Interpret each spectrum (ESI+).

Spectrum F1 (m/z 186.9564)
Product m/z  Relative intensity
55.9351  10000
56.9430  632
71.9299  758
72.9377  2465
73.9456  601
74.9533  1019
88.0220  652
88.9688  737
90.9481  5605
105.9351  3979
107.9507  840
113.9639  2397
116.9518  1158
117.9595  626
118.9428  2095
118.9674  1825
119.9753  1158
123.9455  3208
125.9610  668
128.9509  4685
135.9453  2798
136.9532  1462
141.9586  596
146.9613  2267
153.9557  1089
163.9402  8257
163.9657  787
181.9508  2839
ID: Likely inorganic or metal-containing ion. (p = 0.80). Elutes at 1.8 min.

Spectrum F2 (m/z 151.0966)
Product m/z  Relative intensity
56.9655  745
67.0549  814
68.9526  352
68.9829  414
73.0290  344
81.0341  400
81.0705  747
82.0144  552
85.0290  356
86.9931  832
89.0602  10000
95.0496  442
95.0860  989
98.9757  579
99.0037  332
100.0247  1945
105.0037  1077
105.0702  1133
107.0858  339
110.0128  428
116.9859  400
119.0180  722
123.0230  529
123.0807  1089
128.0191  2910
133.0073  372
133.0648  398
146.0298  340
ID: [M+H]+ of C6H14O4, probably Triethylene glycol, OCCOCCOCCO. (p = 0.78). Elutes at 1.8 min.
Peaks:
67.0549: C5H7+ loss of CH8O4
89.0602: C4H9O2+ from *CCOCCO
Chance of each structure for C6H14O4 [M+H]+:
Triethylene glycol, OCCOCCOCCO: 78%
other: 22%

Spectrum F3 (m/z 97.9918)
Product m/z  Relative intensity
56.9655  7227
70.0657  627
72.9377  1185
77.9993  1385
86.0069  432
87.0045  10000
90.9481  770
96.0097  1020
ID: Likely inorganic or metal-containing ion. (p = 0.80). Elutes at 1.8 min.

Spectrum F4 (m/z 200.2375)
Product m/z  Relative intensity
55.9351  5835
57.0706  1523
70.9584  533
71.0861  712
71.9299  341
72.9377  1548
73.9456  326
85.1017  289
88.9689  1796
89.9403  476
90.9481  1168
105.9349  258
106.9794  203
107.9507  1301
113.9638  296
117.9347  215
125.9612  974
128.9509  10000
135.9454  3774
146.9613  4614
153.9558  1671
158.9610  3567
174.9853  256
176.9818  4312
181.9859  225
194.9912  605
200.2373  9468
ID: Ion formula probably C13H30N+. This spectrum alone may not be enough to confirm it. Some main peaks are unassigned, so the spectrum may be mixed. Elutes at 1.8 min.

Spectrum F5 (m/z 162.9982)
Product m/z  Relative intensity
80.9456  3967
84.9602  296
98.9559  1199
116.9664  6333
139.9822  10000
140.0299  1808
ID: Likely inorganic or metal-containing ion. (p = 0.80). Elutes at 1.8 min.

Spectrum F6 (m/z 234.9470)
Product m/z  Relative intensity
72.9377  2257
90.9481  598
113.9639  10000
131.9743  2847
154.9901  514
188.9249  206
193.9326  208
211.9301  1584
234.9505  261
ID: Likely inorganic or metal-containing ion. (p = 0.80). Elutes at 1.8 min.

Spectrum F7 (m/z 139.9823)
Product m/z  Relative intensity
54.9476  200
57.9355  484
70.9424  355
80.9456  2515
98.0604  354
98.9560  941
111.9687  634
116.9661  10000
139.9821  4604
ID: Likely inorganic or metal-containing ion. (p = 0.80). Elutes at 1.8 min.

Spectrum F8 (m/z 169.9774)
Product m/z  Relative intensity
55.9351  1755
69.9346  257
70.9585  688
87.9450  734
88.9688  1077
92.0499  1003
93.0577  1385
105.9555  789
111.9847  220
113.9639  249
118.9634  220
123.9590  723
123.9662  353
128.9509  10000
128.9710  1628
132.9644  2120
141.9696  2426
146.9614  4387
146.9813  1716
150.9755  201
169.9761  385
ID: Likely inorganic or metal-containing ion. (p = 0.80). Elutes at 1.8 min.

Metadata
MS platform: Q Exactive
Study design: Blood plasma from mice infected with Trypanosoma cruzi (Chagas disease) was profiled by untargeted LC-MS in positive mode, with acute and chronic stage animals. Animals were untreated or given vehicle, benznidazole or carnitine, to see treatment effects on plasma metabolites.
Sample: run type: pooled QC; method: polar C18, positive mode, Q Exactive
Study: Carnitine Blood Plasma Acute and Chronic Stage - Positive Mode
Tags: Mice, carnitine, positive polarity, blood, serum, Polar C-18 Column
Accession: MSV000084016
